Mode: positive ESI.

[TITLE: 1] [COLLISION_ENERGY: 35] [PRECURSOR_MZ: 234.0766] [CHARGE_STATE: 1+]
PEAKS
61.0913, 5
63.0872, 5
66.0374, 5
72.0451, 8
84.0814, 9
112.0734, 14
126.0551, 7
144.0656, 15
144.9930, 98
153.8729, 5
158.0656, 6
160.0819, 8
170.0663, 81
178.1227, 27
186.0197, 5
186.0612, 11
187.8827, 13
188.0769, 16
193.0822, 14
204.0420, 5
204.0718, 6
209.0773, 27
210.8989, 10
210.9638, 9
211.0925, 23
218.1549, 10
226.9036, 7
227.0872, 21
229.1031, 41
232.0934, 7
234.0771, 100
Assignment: Low-mass fragments fit 126.0551 C6H8NO2+, 72.0451 C3H6NO+. No confident formula. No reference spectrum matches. RT = 8.9 min

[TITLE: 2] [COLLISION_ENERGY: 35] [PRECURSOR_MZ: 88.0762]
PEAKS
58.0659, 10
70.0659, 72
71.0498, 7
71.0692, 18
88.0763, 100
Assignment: Ion C4H10NO+, likely [M+H]+ of C4H9NO; structure open. Confidence 0.78. RT = 8.9 min.
Ranked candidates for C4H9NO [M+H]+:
  2-methylazetidin-2-ol, CC1(O)CCN1 0.04
  3-aminobut-3-en-2-ol, C=C(N)C(C)O 0.04
  1-imino-2-methylpropan-2-ol, CC(C)(O)C=N 0.03
  something else 0.89
Fragment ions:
  88.0763 C4H10NO+ (precursor)
  71.0498 C4H7O+ (NH3 lost)
  70.0659 C4H8N+ (H2O lost)
  58.0659 C3H8N+ (CH2O lost)

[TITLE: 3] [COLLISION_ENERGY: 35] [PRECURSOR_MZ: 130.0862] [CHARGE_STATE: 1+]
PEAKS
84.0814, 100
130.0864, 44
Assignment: Ion C6H12NO2+, likely [M+H]+ of C6H11NO2; structure open. This scan alone may not settle the call. Confidence 0.71. RT = 9.0 min.
Ranked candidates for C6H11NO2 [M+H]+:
  Pipecolic acid, O=C(O)C1CCCCN1 0.10
  something else 0.90
Fragment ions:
  130.0864 C6H12NO2+ (precursor)
  84.0814 C5H10N+ (CH2O2 lost)

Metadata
Mass spectrometer: Q Exactive
Run type: standard
Material: standard mix of compounds in water
Method: HILIC positive mode DDA
Run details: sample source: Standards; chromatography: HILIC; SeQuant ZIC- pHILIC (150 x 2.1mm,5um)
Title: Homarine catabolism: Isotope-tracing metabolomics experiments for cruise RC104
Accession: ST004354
